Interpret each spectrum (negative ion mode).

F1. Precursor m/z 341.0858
45.0361	3.6;
59.0142	2.6 [C2H3O2-];
61.9894	1.6;
71.0156	0.6;
71.0488	1.7 [C4H7O-];
89.0259	5.1;
95.9368	2.0;
97.0306	3.3 [C5H5O2-];
112.0408	0.7 [C5H6NO2-];
122.9592	2.2 [C2H3O2S2-];
123.9997	3.7;
126.0182	3.8 [C5H4NO3-];
139.9859	3.6;
140.0396	3.2 [C3H10NO3S-];
146.0842	7.7;
151.0265	2.9 [C5H11OS2- loss of C6H10N2O5];
152.0031	2.5 [C3H6NO4S- loss of C8H15NO2S];
153.0290	0.8;
154.0504	8.8 [C7H8NO3- loss of C4H13NO3S2];
180.0583	3.6;
196.0607	3.8 [C9H10NO4- loss of C2H11NO2S2];
198.0416	4.7;
208.0571	1.9;
211.0179	5.9 [C8H7N2O3S- loss of C3H14O3S];
217.1103	2.0;
239.0190	4.2;
275.1140	3.3;
341.0839	100.0 [C11H21N2O6S2- precursor]
Interpretation: Ion formula C11H21N2O6S2-; adduct and structure open. Likely class: Carboxylic acids and derivatives. A better scan would help confirm this. (p = 0.96). Retention time: 1.3 min. Energy setting: 30.

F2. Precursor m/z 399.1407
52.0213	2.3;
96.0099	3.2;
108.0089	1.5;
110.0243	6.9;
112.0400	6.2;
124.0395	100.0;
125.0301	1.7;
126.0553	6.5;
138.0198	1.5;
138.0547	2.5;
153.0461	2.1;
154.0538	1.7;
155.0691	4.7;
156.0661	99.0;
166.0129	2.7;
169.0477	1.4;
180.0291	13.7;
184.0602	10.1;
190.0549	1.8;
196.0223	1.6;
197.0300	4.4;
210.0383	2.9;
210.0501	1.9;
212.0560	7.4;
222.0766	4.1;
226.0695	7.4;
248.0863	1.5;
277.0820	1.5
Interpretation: Likely magnesium adduct ion: MgC16H25NO9-. (p = 0.58). Retention time: 1.3 min. Energy setting: 30.

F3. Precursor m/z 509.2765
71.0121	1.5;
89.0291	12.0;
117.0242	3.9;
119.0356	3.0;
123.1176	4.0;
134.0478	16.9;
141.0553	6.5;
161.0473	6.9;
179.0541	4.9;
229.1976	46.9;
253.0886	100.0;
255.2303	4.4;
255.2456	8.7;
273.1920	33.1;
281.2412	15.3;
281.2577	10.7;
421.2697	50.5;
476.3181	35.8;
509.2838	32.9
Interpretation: Best ion formula, uncertain: C27H41O9-. A better scan would help confirm this. Retention time: 1.3 min. Energy setting: 30.

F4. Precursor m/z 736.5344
71.0170	9.5;
89.0255	36.6 [C3H5O3-];
101.0281	10.1;
119.0338	46.4 [C4H7O4-];
149.0375	21.4;
161.0486	9.5;
179.0525	16.7;
179.0643	13.4;
303.2321	21.8 [C20H31O2-];
393.2368	29.8;
522.2863	100.0;
556.4778	88.4;
574.4677	6.0 [C32H64NO7- loss of C10H10O2];
574.4913	18.0
Interpretation: Likely the lipid HexCer 36:4;O3 (C42H75NO9, [M-H]-). A better scan would help confirm this. (p = 0.75). Retention time: 1.3 min. Energy setting: 30.

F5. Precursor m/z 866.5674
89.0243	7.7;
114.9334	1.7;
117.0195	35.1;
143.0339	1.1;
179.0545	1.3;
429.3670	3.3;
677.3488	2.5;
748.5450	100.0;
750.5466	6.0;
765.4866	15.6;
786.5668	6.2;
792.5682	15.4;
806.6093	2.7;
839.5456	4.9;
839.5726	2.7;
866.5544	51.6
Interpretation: Precursor loses C2H2O3 to 792.5682. Small ions: 89.0243 C3H5O3-. Retention time: 1.3 min. Energy setting: 30.

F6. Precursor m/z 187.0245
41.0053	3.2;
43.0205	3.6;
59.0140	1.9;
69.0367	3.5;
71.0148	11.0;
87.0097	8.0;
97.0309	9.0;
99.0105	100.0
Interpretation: Small ions: 87.0097 C3H3O3-, 71.0148 C3H3O2-. Retention time: 1.3 min. Energy setting: 30.

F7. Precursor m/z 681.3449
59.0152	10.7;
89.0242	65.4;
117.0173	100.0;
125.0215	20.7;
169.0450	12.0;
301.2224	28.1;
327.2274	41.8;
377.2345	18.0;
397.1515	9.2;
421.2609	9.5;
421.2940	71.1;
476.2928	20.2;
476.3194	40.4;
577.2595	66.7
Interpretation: Small ions: 89.0242 C3H5O3-, 59.0152 C2H3O2-. Retention time: 1.3 min. Energy setting: 30.

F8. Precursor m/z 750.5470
89.0231	2.3 [C3H5O3-];
119.0348	1.9 [C4H7O4-];
161.0435	0.6;
179.0538	3.0;
303.2299	9.2 [C20H31O2-];
331.2638	0.6 [C22H35O2-];
464.3209	0.7 [C23H46NO8-];
570.4859	9.6 [C37H64NO3- loss of C6H12O6];
588.4949	0.9 [C37H66NO4- loss of C6H10O5];
748.1608	0.6;
750.5496	100.0 [C43H76NO9- precursor]
Interpretation: Best ion formula, uncertain: C43H76NO9-. This ion alone may not settle the call. (p = 0.54). Retention time: 1.3 min. Energy setting: 30.

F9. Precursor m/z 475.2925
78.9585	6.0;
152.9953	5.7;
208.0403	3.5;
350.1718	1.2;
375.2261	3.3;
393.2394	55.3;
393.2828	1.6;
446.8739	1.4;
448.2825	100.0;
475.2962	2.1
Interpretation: Tentative formulas, best first: C25H39N4O5- (score 0.14, explains 88%). Precursor loses HCN to 448.2825. Retention time: 1.3 min. Energy setting: 30.

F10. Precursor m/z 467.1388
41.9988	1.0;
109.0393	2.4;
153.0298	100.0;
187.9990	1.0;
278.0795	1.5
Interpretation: Tentative formulas, best first: C23H23N4O5S- (score 0.14, explains 100%). Retention time: 1.3 min. Energy setting: 30.

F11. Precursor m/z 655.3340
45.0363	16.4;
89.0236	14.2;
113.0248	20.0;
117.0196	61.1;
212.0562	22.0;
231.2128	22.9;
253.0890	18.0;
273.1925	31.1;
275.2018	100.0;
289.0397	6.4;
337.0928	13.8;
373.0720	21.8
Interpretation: Small ions: 113.0248 C5H5O3-, 89.0236 C3H5O3-. Retention time: 1.3 min. Energy setting: 30.

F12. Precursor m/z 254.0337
41.9966	4.9;
42.0009	17.2;
43.0233	7.5;
44.9996	12.7 [CHO2-];
57.0330	5.7 [C3H5O- loss of C4H7NO6S];
59.0131	14.6 [C2H3O2- loss of C5H9NO5S];
64.9694	6.1 [HO2S- loss of C7H11NO5];
65.9984	64.8 [C3NO- loss of C4H12O6S];
79.9599	45.8;
80.9648	22.2;
86.0293	7.0;
98.0248	22.6 [C4H4NO2- loss of C3H8O5S];
112.0407	22.1 [C5H6NO2- loss of C2H6O5S];
120.0466	12.5 [C7H6NO- loss of H6O6S];
131.0430	13.0;
136.9932	100.0;
154.0062	14.1;
154.0173	28.3 [C3H8NO4S- loss of C4H4O3];
174.0543	5.0;
179.9915	15.3
Interpretation: Ion C7H12NO7S-, likely [M-H]- of C7H13NO7S; structure open. (p = 0.81). Retention time: 1.4 min. Energy setting: 30.

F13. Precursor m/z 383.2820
65.9979	1.7;
69.0003	1.7;
69.0347	1.3;
83.0515	1.9;
87.0089	1.5;
94.0678	2.0;
95.0462	2.6;
97.0288	2.8;
99.0048	2.1;
99.0823	3.7;
109.0277	3.3;
110.0648	2.2;
113.0238	5.9 [C5H5O3-];
120.0462	1.2;
125.0599	1.8;
137.0568	4.6;
138.0556	16.9;
140.0368	4.0;
152.0741	3.9;
159.0811	2.7;
175.1158	2.8;
182.0465	2.8;
196.0560	1.5;
258.0615	12.2;
303.2708	5.5 [C21H35O- loss of CH4O4];
347.2570	100.0 [C22H35O3- loss of 2 H2O];
365.2679	12.0 [C22H37O4- loss of H2O]
Interpretation: Ion C22H39O5-, likely [M-H]- of C22H40O5; structure open. Likely class: Fatty Acyls. (p = 0.88) The spectrum may be mixed. Retention time: 1.4 min. Energy setting: 30.
Ranked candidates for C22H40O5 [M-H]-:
- 7% CCCCC(C)(O)CC=CC1C(O)CC(=O)C1CCCCCCC(O)CO
- 4% CCCCC(C)CC(O)CCC1C(O)CC(=O)C1CCCCCCC(=O)O (in silico)
- 89% not listed

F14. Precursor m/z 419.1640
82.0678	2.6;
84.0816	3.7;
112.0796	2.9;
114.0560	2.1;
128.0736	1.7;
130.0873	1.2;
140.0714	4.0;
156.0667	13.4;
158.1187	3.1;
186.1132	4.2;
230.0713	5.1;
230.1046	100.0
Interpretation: Tentative formulas, best first: C21H27N2O5S- (score 0.24, explains 85%). Retention time: 1.4 min. Energy setting: 30.

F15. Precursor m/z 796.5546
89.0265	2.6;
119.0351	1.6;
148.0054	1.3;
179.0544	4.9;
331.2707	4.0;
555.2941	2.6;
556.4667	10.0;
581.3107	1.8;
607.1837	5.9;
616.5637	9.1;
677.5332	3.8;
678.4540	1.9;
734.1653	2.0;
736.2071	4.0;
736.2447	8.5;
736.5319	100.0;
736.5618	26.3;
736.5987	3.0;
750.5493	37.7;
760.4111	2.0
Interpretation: Precursor loses CH2O2 to 750.5493, C2H4O2 to 736.5319. Retention time: 1.4 min. Energy setting: 30.

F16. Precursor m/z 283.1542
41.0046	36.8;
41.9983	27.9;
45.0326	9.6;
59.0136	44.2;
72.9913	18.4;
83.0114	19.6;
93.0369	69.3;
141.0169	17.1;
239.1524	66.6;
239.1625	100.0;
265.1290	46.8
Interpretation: Best ion formula, uncertain: C15H23O5-. A better scan would help confirm this. The spectrum may be mixed. Retention time: 1.4 min. Energy setting: 30.

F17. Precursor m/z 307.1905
43.0195	19.0 [C2H3O-];
44.0222	2.6;
45.0353	100.0 [C2H5O-];
46.0388	17.6;
59.0161	3.3;
65.9993	2.0;
81.0364	1.8;
83.0512	2.8;
89.0240	69.0 [C3H5O3-];
90.0279	17.1;
97.0654	6.6 [C6H9O-];
98.0327	3.8;
109.0633	1.8;
113.0605	1.6;
115.0395	1.6;
116.9285	1.9;
117.0195	15.5 [C4H5O4- loss of C14H22];
117.9224	1.6;
118.0227	12.7;
121.1067	2.2;
125.0598	1.9;
129.0561	2.8;
135.1185	1.7;
143.0352	7.4 [C6H7O4- loss of C12H20];
144.0399	9.7;
147.1190	1.8;
161.0429	3.6;
162.0499	2.5
Interpretation: Best ion formula, uncertain: C18H27O4-. (p = 0.53) The spectrum may be mixed. Retention time: 1.4 min. Energy setting: 30.

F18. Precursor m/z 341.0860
41.9986	1.0 [CNO-];
43.0209	1.2;
45.0363	4.7;
61.9882	2.3;
89.0245	0.5;
95.9334	7.9;
96.9412	2.4 [HO2S2-];
99.0425	1.1;
109.0406	1.1 [C5H5N2O-];
112.0426	1.4;
115.0553	1.7 [C9H7-];
126.0176	2.4;
130.0385	2.5;
143.0338	0.6 [C6H7O4- loss of C5H14N2O2S2];
146.0834	15.0 [C6H12NO3- loss of C5H9NO3S2];
151.0245	1.3;
153.0306	6.3 [C6H5N2O3- loss of C5H16O3S2];
154.0493	12.1 [C7H8NO3- loss of C4H13NO3S2];
208.0662	0.8 [C7H14NO4S- loss of C4H7NO2S];
211.0193	9.8;
217.1186	1.6 [C9H17N2O4- loss of C2H4O2S2];
239.0137	6.7 [C6H11N2O4S2- loss of C5H10O2];
267.0088	2.6 [C7H11N2O5S2- loss of C4H10O];
307.1287	0.9;
341.0863	100.0 [C11H21N2O6S2- precursor]
Interpretation: Ion formula C11H21N2O6S2-; adduct and structure open. Likely class: Carboxylic acids and derivatives. A better scan would help confirm this. (p = 0.96). Retention time: 1.4 min. Energy setting: 30.

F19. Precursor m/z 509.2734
89.0243	11.2 [C3H5O3-];
95.0864	6.6 [C7H11-];
113.0307	9.6;
134.0489	15.7;
149.1301	5.5;
161.0416	10.0;
179.0579	3.0;
229.1968	32.5 [C17H25-];
253.0905	100.0 [C9H17O8-];
255.2366	14.4;
273.1835	84.9 [C18H25O2-];
281.2482	57.8 [C18H33O2-]
Interpretation: Likely the lipid MGMG 18:5 (C27H42O9, [M-H]-). (p = 0.77). Retention time: 1.4 min. Energy setting: 30.

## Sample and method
Mass spectrometer: ABI Sciex 6600 TripleTOF
Run details: run type: pooled QC; method: HILIC, negative mode; sample source: holobiont; chromatography: HILIC; ACQUITY UPLC BEH Amide (100 x 2.1mm,1.7um); material: Holobiont
Data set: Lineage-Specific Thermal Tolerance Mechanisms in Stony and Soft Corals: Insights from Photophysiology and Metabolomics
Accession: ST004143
